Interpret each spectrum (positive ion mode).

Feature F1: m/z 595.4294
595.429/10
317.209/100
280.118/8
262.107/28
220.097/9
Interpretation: Candidate ion formulas, none certain: C33H59N2O7+ (93% of fragment height). RT = 6.1 min

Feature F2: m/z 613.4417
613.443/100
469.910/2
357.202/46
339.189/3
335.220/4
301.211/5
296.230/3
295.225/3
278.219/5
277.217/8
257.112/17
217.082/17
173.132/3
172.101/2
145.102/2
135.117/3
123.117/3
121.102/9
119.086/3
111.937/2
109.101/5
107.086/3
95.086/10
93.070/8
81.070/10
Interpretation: Low-mass fragments fit 173.132 C13H17+, 145.102 C11H13+, 135.117 C10H15+, 123.117 C9H15+, 121.102 C9H13+, 119.086 C9H11+, 109.101 C8H13+, 107.086 C8H11+, 95.086 C7H11+, 93.070 C7H9+, 81.070 C6H9+. RT = 6.1 min

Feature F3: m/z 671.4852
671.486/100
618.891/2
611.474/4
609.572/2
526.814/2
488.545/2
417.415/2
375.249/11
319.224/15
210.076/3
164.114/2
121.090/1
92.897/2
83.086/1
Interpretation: Ion formula probably C39H68NaO7+. RT = 6.1 min.
Fragment ions: 671.486: precursor | 375.249: C21H36NaO4+ | 319.224: C18H32NaO3+ | 83.086: C6H11+
Candidates for C39H68O7 [M+Na]+, with the chance of each: Uvaricin, CCCCCCCCCCC(OC(C)=O)C1CCC(C2CCC(C(O)CCCCCCCCCCCCC3=CC(C)OC3=O)O2)O1 (36%) | CCCCCCCCCCCCC(OC(C)=O)C1CCC(C(CCCCCCCCCCCCC2=CC(C)OC2=O)OC(C)=O)O1 (7%) | CCCCCCCCCCC(OC(C)=O)C1CCC(C2CCC(C(O)CCCCCCCCCCCCC3C=C(C)OC3=O)O2)O1 (4%) | something else (53%)

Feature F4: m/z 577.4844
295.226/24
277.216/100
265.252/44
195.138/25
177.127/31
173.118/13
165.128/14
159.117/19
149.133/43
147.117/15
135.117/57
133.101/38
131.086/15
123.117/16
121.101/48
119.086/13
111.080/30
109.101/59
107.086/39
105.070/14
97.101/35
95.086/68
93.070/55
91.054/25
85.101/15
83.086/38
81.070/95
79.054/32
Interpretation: Ion formula probably C36H65O5+. This scan alone may not settle the call. RT = 6.1 min.
Fragment ions: 295.226: C18H31O3+ | 277.216: C18H29O2+ | 265.252: C18H33O+ | 195.138: C12H19O2+ | 177.127: C12H17O+ | 173.118: C9H17O3+ | 165.128: C11H17O+ | 159.117: C12H15+ | 149.133: C11H17+ | 147.117: C11H15+ | 135.117: C10H15+ | 133.101: C10H13+ | 131.086: C10H11+ | 123.117: C9H15+ | 121.101: C9H13+ | 119.086: C9H11+ | 111.080: C7H11O+ | 109.101: C8H13+ | 107.086: C8H11+ | 105.070: C8H9+ | 97.101: C7H13+ | 95.086: C7H11+ | 93.070: C7H9+ | 91.054: C7H7+ | 85.101: C6H13+ | 83.086: C6H11+ | 81.070: C6H9+ | 79.054: C6H7+

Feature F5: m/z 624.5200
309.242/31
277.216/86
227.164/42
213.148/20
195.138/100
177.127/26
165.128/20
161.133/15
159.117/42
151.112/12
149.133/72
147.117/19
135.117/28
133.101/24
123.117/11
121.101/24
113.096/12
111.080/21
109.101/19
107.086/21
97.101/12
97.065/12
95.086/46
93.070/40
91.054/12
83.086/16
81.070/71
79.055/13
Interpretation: Likely formula C37H66O6 ([M+NH4]+, ion C37H70NO6+). RT = 6.1 min.
Fragment ions: 309.242: C19H33O3+ | 277.216: C18H29O2+ | 227.164: C13H23O3+ | 213.148: C12H21O3+ | 195.138: C12H19O2+ | 177.127: C12H17O+ | 165.128: C11H17O+ | 161.133: C12H17+ | 159.117: C12H15+ | 151.112: C10H15O+ | 149.133: C11H17+ | 147.117: C11H15+ | 135.117: C10H15+ | 133.101: C10H13+ | 123.117: C9H15+ | 121.101: C9H13+ | 113.096: C7H13O+ | 111.080: C7H11O+ | 109.101: C8H13+ | 107.086: C8H11+ | 97.101: C7H13+ | 97.065: C6H9O+ | 95.086: C7H11+ | 93.070: C7H9+ | 91.054: C7H7+ | 83.086: C6H11+ | 81.070: C6H9+ | 79.055: C6H7+

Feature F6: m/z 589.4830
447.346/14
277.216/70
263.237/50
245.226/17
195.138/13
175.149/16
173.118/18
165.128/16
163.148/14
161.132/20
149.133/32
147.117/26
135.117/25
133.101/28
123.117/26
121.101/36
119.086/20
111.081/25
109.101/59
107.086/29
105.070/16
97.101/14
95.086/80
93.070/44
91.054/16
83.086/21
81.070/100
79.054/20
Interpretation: Candidate ion formulas, none certain: C37H65O5+ (100% of fragment height). Assuming C37H65O5+: assigned ions: 447.346 C28H47O4+, 277.216 C18H29O2+, 263.237 C18H31O+, 245.226 C18H29+, 195.138 C12H19O2+, 175.149 C13H19+, 173.118 C9H17O3+, 165.128 C11H17O+, 163.148 C12H19+, 161.132 C12H17+, 149.133 C11H17+, 147.117 C11H15+, 135.117 C10H15+, 133.101 C10H13+, 123.117 C9H15+, 121.101 C9H13+, 119.086 C9H11+, 111.081 C7H11O+, 109.101 C8H13+, 107.086 C8H11+, 105.070 C8H9+, 97.101 C7H13+, 95.086 C7H11+, 93.070 C7H9+, 91.054 C7H7+, 83.086 C6H11+, 81.070 C6H9+, 79.054 C6H7+. RT = 6.2 min

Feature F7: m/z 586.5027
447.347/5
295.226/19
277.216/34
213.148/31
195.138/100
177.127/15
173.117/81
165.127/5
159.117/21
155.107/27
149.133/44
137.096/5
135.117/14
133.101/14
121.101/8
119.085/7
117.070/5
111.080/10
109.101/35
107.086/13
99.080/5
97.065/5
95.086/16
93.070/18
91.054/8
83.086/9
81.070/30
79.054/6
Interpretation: Likely formula C34H64O6 ([M+NH4]+, ion C34H68NO6+). This scan alone may not settle the call. RT = 6.2 min.
Fragment ions: 295.226: C18H31O3+ | 277.216: C18H29O2+ | 213.148: C12H21O3+ | 195.138: C12H19O2+ | 177.127: C12H17O+ | 173.117: C9H17O3+ | 165.127: C11H17O+ | 159.117: C12H15+ | 155.107: C9H15O2+ | 149.133: C11H17+ | 137.096: C9H13O+ | 135.117: C10H15+ | 133.101: C10H13+ | 121.101: C9H13+ | 119.085: C9H11+ | 117.070: C9H9+ | 111.080: C7H11O+ | 109.101: C8H13+ | 107.086: C8H11+ | 99.080: C6H11O+ | 97.065: C6H9O+ | 95.086: C7H11+ | 93.070: C7H9+ | 91.054: C7H7+ | 83.086: C6H11+ | 81.070: C6H9+ | 79.054: C6H7+

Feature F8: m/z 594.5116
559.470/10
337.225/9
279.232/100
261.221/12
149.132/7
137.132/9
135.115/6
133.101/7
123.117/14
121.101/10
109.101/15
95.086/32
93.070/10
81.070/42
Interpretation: Ion formula probably C36H68NO5+. RT = 6.2 min.
Fragment ions: 559.470: C36H63O4+ (H2O + NH3 lost) | 279.232: C18H31O2+ | 261.221: C18H29O+ | 149.132: C11H17+ | 137.132: C10H17+ | 133.101: C10H13+ | 123.117: C9H15+ | 121.101: C9H13+ | 109.101: C8H13+ | 95.086: C7H11+ | 93.070: C7H9+ | 81.070: C6H9+

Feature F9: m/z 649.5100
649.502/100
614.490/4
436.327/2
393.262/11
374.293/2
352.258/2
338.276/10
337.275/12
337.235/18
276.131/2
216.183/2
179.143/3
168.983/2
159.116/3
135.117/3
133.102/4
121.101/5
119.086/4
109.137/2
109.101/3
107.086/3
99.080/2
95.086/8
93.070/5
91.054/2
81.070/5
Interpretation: Low-mass fragments fit 159.116 C12H15+, 135.117 C10H15+, 133.102 C10H13+, 121.101 C9H13+, 119.086 C9H11+, 109.101 C8H13+, 107.086 C8H11+, 95.086 C7H11+, 93.070 C7H9+, 91.054 C7H7+, 81.070 C6H9+. RT = 6.3 min

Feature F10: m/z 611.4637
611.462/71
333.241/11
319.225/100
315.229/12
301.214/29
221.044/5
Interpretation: Likely formula C37H64O5 ([M+Na]+, ion C37H64NaO5+). RT = 6.4 min.
Fragment ions: 611.462: precursor | 319.225: C18H32NaO3+ | 315.229: C19H32NaO2+ | 301.214: C18H30NaO2+

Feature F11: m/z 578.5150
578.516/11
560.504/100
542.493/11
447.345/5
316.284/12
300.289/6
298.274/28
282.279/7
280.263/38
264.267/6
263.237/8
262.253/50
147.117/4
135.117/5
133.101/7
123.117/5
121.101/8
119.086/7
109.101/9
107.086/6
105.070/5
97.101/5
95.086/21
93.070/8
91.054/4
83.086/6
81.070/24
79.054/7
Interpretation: Likely formula C36H67NO4 ([M+H]+, ion C36H68NO4+). RT = 6.4 min.
Fragment ions: 578.516: precursor | 560.504: C36H66NO3+ (H2O lost) | 542.493: C36H64NO2+ (2 H2O lost) | 316.284: C18H38NO3+ | 300.289: C18H38NO2+ | 298.274: C18H36NO2+ | 282.279: C18H36NO+ | 280.263: C18H34NO+ | 264.267: C18H34N+ | 263.237: C18H31O+ | 262.253: C18H32N+ | 147.117: C11H15+ | 135.117: C10H15+ | 133.101: C10H13+ | 123.117: C9H15+ | 121.101: C9H13+ | 119.086: C9H11+ | 109.101: C8H13+ | 107.086: C8H11+ | 105.070: C8H9+ | 97.101: C7H13+ | 95.086: C7H11+ | 93.070: C7H9+ | 91.054: C7H7+ | 83.086: C6H11+ | 81.070: C6H9+ | 79.054: C6H7+

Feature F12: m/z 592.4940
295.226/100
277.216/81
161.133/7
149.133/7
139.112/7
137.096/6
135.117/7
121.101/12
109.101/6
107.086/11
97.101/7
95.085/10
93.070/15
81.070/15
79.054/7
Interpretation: Likely formula C36H62O5 ([M+NH4]+, ion C36H66NO5+). RT = 6.4 min.
Fragment ions: 295.226: C18H31O3+ | 277.216: C18H29O2+ | 161.133: C12H17+ | 149.133: C11H17+ | 139.112: C9H15O+ | 137.096: C9H13O+ | 135.117: C10H15+ | 121.101: C9H13+ | 109.101: C8H13+ | 107.086: C8H11+ | 97.101: C7H13+ | 95.085: C7H11+ | 93.070: C7H9+ | 81.070: C6H9+ | 79.054: C6H7+

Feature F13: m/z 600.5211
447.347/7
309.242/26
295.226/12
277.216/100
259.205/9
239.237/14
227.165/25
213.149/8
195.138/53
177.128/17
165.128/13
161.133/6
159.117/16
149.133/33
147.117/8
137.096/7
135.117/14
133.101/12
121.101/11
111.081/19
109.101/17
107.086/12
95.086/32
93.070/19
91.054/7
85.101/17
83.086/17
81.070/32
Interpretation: Ion formula probably C35H70NO6+. RT = 6.4 min.
Fragment ions: 309.242: C19H33O3+ | 295.226: C18H31O3+ | 277.216: C18H29O2+ | 259.205: C18H27O+ | 239.237: C16H31O+ | 227.165: C13H23O3+ | 213.149: C12H21O3+ | 195.138: C12H19O2+ | 177.128: C12H17O+ | 165.128: C11H17O+ | 161.133: C12H17+ | 159.117: C12H15+ | 149.133: C11H17+ | 147.117: C11H15+ | 137.096: C9H13O+ | 135.117: C10H15+ | 133.101: C10H13+ | 121.101: C9H13+ | 111.081: C7H11O+ | 109.101: C8H13+ | 107.086: C8H11+ | 95.086: C7H11+ | 93.070: C7H9+ | 91.054: C7H7+ | 85.101: C6H13+ | 83.086: C6H11+ | 81.070: C6H9+

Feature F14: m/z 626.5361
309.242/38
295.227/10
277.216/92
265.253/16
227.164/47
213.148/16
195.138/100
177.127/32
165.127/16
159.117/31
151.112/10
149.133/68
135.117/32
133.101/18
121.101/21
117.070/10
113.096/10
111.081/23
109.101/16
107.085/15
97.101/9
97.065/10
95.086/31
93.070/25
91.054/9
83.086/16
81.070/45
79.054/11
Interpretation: Likely formula C37H68O6 ([M+NH4]+, ion C37H72NO6+). RT = 6.4 min.
Fragment ions: 309.242: C19H33O3+ | 295.227: C18H31O3+ | 277.216: C18H29O2+ | 265.253: C18H33O+ | 227.164: C13H23O3+ | 213.148: C12H21O3+ | 195.138: C12H19O2+ | 177.127: C12H17O+ | 165.127: C11H17O+ | 159.117: C12H15+ | 151.112: C10H15O+ | 149.133: C11H17+ | 135.117: C10H15+ | 133.101: C10H13+ | 121.101: C9H13+ | 117.070: C9H9+ | 113.096: C7H13O+ | 111.081: C7H11O+ | 109.101: C8H13+ | 107.085: C8H11+ | 97.101: C7H13+ | 97.065: C6H9O+ | 95.086: C7H11+ | 93.070: C7H9+ | 91.054: C7H7+ | 83.086: C6H11+ | 81.070: C6H9+ | 79.054: C6H7+

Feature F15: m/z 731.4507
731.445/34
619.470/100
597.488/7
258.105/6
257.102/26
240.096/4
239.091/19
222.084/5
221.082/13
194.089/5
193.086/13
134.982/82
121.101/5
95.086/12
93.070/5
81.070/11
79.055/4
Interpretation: Low-mass fragments fit 121.101 C9H13+, 95.086 C7H11+, 81.070 C6H9+. RT = 6.4 min

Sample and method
Species: Zea mays, Bacillus subtilis
Instrument: Q-Exactive
Preparation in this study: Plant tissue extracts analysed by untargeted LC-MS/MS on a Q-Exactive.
Time: time point T4
Material: seed
Dataset: Corn Time Laps II
MassIVE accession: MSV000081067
